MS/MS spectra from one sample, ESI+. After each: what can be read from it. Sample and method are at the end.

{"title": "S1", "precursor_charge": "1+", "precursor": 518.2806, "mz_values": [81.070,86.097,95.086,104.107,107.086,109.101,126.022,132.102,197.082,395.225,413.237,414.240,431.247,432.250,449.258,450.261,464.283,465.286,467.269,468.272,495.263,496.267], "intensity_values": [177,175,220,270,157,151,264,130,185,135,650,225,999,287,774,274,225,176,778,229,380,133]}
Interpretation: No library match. No confident formula. Small ions: 132.102 C6H14NO2+, 109.101 C8H13+, 107.086 C8H11+, 104.107 C5H14NO+, 95.086 C7H11+, 86.097 C5H12N+, 81.070 C6H9+. Possible markers: 104.107 (choline). Retention time: 269 s.

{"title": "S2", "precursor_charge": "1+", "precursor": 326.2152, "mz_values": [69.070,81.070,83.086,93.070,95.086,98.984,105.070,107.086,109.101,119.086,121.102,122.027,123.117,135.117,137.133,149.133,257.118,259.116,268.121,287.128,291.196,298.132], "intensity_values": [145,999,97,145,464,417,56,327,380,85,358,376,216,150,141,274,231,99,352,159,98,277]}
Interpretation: [M+H]+ of C18H31NO2S; best candidate, uncertain: S-farnesylcysteine, CC(C)=CCCC(C)=CCCC(C)=CCSCC(N)C(=O)O. Class: Prenol lipids. Estimated probability 0.67. Retention time: 274 s.
Possible structures for C18H31NO2S [M+H]+ (probability): 67% S-farnesylcysteine, CC(C)=CCCC(C)=CCCC(C)=CCSCC(N)C(=O)O; 8% CC(C)=CCCC(C)=CCCC(C)=CCNC(CS)C(=O)O; 25% not listed
Peak assignments: 149.133 = C11H17+; 137.133 = C10H17+; 135.117 = C10H15+; 123.117 = C9H15+; 122.027 = C3H8NO2S+; 121.102 = C9H13+; 119.086 = C9H11+; 109.101 = C8H13+; 107.086 = C8H11+; 105.070 = C8H9+; 95.086 = C7H11+; 93.070 = C7H9+; 83.086 = C6H11+; 81.070 = C6H9+; 69.070 = C5H9+

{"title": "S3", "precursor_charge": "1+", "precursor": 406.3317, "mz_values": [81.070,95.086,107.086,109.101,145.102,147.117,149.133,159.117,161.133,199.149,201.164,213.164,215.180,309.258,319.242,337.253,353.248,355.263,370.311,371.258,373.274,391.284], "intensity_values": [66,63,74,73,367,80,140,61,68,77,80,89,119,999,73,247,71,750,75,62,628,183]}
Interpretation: Tentative composition C25H44NO3+. Much of the strong signal is not assigned to this ion. Retention time: 279 s.

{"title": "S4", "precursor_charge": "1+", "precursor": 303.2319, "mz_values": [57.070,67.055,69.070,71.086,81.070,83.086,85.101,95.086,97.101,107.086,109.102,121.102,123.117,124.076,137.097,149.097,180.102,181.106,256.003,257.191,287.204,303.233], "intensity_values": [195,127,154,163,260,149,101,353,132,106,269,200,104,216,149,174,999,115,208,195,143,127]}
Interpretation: Tentative composition C20H31O2+. Estimated probability 0.79. Retention time: 288 s.
Peak assignments: 303.233 = precursor; 257.191 = C18H25O+ loss of C2H6O; 149.097 = C10H13O+; 137.097 = C9H13O+; 123.117 = C9H15+; 121.102 = C9H13+; 109.102 = C8H13+; 107.086 = C8H11+; 97.101 = C7H13+; 95.086 = C7H11+; 85.101 = C6H13+; 83.086 = C6H11+; 81.070 = C6H9+; 71.086 = C5H11+; 69.070 = C5H9+; 67.055 = C5H7+; 57.070 = C4H9+

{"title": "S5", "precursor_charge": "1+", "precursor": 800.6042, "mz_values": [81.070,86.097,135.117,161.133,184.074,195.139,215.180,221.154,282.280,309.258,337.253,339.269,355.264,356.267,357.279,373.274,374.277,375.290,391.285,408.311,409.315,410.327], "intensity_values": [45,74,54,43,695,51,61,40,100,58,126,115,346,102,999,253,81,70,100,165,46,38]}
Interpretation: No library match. No confident formula. Small ions: 135.117 C10H15+, 86.097 C5H12N+. Retention time: 298 s.

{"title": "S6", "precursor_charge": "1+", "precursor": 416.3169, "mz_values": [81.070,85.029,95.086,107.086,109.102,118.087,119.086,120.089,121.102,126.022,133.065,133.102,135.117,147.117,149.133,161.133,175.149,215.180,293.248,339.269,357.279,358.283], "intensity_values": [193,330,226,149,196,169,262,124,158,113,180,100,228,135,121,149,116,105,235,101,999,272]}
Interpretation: Tentative composition C26H42NO3+. Estimated probability 0.78. Retention time: 299 s.
Peak assignments: 357.279 = C24H37O2+ loss of C2H5NO; 339.269 = C24H35O+ loss of C2H7NO2; 293.248 = C19H33O2+; 215.180 = C16H23+; 175.149 = C13H19+; 161.133 = C12H17+; 149.133 = C11H17+; 147.117 = C11H15+; 135.117 = C10H15+; 133.102 = C10H13+; 133.065 = C9H9O+; 121.102 = C9H13+; 119.086 = C9H11+; 118.087 = C5H12NO2+; 109.102 = C8H13+; 107.086 = C8H11+; 95.086 = C7H11+; 85.029 = C4H5O2+; 81.070 = C6H9+

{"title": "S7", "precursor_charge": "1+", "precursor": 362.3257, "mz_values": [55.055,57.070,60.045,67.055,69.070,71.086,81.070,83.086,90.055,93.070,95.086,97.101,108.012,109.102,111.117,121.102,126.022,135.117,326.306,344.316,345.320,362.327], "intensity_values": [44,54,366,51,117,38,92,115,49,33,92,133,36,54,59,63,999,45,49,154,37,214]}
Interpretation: Ion C20H44NO4+, likely [M+H]+ of C20H43NO4; structure open. Retention time: 299 s.

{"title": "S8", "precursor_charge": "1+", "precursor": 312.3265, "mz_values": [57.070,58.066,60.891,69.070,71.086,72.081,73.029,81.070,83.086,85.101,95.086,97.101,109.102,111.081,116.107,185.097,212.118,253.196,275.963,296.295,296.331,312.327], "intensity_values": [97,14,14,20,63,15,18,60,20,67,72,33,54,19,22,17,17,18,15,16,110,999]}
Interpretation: Ion C20H42NO+, likely [M+H]+ of C20H41NO; structure open. Estimated probability 0.82. Retention time: 359 s.
Peak assignments: 312.327 = precursor; 296.295 = C19H38NO+ loss of CH4; 116.107 = C6H14NO+; 111.081 = C7H11O+; 109.102 = C8H13+; 97.101 = C7H13+; 95.086 = C7H11+; 85.101 = C6H13+; 83.086 = C6H11+; 81.070 = C6H9+; 72.081 = C4H10N+; 71.086 = C5H11+; 69.070 = C5H9+; 58.066 = C3H8N+; 57.070 = C4H9+

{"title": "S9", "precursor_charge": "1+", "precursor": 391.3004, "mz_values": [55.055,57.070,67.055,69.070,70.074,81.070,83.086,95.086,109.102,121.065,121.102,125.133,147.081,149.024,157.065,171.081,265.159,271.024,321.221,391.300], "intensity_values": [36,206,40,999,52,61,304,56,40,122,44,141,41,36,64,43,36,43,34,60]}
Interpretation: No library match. Tentative formulas, best first: C28H39O+ (89% of fragment height). Under C28H39O+: peaks explained: 171.081 C12H11O+, 157.065 C11H9O+, 147.081 C10H11O+, 125.133 C9H17+, 121.102 C9H13+, 121.065 C8H9O+, 95.086 C7H11+, 83.086 C6H11+, 81.070 C6H9+, 69.070 C5H9+, 67.055 C5H7+, 57.070 C4H9+. Retention time: 381 s.

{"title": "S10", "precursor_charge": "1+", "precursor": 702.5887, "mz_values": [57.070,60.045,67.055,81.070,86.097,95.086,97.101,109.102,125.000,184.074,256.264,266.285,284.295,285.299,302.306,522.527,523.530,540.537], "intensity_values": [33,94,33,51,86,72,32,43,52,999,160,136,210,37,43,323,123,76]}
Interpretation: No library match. No confident formula. Losses from the precursor: C6H12O6 to 522.527. Small ions: 95.086 C7H11+, 86.097 C5H12N+, 81.070 C6H9+, 60.045 C2H6NO+. Retention time: 407 s.

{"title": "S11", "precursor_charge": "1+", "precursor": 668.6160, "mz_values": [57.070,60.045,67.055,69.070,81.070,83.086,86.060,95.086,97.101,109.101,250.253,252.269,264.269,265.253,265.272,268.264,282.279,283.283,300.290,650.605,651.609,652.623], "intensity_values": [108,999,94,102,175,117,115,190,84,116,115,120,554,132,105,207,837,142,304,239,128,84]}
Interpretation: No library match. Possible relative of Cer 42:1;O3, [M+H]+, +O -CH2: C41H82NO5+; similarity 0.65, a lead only. No confident formula. Losses from the precursor: H2O to 650.605. Small ions: 109.101 C8H13+, 97.101 C7H13+, 95.086 C7H11+, 86.060 C4H8NO+, 83.086 C6H11+, 81.070 C6H9+, 69.070 C5H9+, 67.055 C5H7+, 60.045 C2H6NO+, 57.070 C4H9+. Retention time: 435 s.

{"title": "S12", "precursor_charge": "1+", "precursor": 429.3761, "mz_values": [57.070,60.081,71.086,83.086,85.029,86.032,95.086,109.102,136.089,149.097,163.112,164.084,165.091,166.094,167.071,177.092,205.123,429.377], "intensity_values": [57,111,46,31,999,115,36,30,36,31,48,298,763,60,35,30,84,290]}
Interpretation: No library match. No confident formula. Small ions: 85.029 C4H5O2+, 60.081 C3H10N+, 57.070 C4H9+. Possible markers: 85.029 (the acylcarnitine marker). Retention time: 447 s.

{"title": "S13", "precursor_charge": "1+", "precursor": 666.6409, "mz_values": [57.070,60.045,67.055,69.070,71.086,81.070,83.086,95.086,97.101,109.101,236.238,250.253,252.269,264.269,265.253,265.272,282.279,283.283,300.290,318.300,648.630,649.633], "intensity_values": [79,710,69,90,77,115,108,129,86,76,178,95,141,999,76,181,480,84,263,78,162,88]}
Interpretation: A weak lead: Cer 42:1;O3, C42H83NO4, [M+H]+. Estimated probability 0.52. Retention time: 456 s.
Peak assignments: 648.630 = C42H82NO3+ loss of H2O; 318.300 = C18H40NO3+; 300.290 = C18H38NO2+; 282.279 = C18H36NO+; 265.253 = C18H33O+; 264.269 = C18H34N+; 252.269 = C17H34N+; 250.253 = C17H32N+; 236.238 = C16H30N+; 109.101 = C8H13+; 97.101 = C7H13+; 95.086 = C7H11+; 83.086 = C6H11+; 81.070 = C6H9+; 71.086 = C5H11+; 69.070 = C5H9+; 67.055 = C5H7+; 60.045 = C2H6NO+; 57.070 = C4H9+

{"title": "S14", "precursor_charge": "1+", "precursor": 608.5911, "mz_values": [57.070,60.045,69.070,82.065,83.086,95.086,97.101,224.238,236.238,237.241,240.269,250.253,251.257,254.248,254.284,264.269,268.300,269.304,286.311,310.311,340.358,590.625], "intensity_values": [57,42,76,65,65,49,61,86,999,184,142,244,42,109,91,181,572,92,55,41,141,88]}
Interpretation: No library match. No confident formula. Small ions: 97.101 C7H13+, 83.086 C6H11+, 82.065 C5H8N+, 69.070 C5H9+, 57.070 C4H9+. Retention time: 458 s.

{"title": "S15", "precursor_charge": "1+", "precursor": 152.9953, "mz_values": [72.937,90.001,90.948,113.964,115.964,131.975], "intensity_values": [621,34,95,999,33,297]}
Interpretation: Reads as inorganic or metal-containing ion. Estimated probability 0.80. Retention time: 467 s.

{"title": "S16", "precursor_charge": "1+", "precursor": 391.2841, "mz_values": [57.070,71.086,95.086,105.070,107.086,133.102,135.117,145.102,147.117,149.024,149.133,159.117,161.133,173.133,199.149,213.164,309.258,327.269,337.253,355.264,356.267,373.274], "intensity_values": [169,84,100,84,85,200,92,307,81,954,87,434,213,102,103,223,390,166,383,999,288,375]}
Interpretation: [M+H]+ of C24H38O4; probably 12-Ketolithocholic acid, CC(CCC(=O)O)C1CCC2C3CCC4CC(O)CCC4(C)C3CC(=O)C12C or a near isomer. Class: Steroids and steroid derivatives. Estimated probability 0.74. Retention time: 540 s.
Possible structures for C24H38O4 [M+H]+ (probability): 22% 12-Ketolithocholic acid, CC(CCC(=O)O)C1CCC2C3CCC4CC(O)CCC4(C)C3CC(=O)C12C; 12% 3beta-Hydroxy-11-oxo-5beta-cholan-24-oic Acid, CC(CCC(=O)O)C1CCC2C3CCC4CC(O)CCC4(C)C3C(=O)CC12C; 6% 3alpha,7beta-Dihydroxy-5beta-chol-22-en-24-oic Acid, CC(C=CC(=O)O)C1CCC2C3C(O)CC4CC(O)CCC4(C)C3CCC12C; 5% 7beta-Hydroxy-12-oxo-5beta-cholan-24-oic Acid, CC(CCC(=O)O)C1CCC2C3C(O)CC4CCCCC4(C)C3CC(=O)C12C; 55% not listed
Peak assignments: 373.274 = C24H37O3+ loss of H2O; 355.264 = C24H35O2+ loss of 2 H2O; 337.253 = C24H33O+ loss of 3 H2O; 327.269 = C23H35O+ loss of CH2O2 + H2O; 309.258 = C23H33+ loss of CH6O4; 213.164 = C16H21+; 199.149 = C15H19+; 173.133 = C13H17+; 161.133 = C12H17+; 159.117 = C12H15+; 149.133 = C11H17+; 149.024 = C8H5O3+; 147.117 = C11H15+; 145.102 = C11H13+; 135.117 = C10H15+; 133.102 = C10H13+; 107.086 = C8H11+; 105.070 = C8H9+; 95.086 = C7H11+; 71.086 = C5H11+; 57.070 = C4H9+

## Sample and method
Sample origin: Mus musculus
Mass spectrometer: Q Exactive
Preparation in this study: Fecal extracts analysed by untargeted LC-MS/MS on a Q Exactive; raw data converted to mzXML and processed with GNPS and MZmine feature detection.
Material: feces
Title: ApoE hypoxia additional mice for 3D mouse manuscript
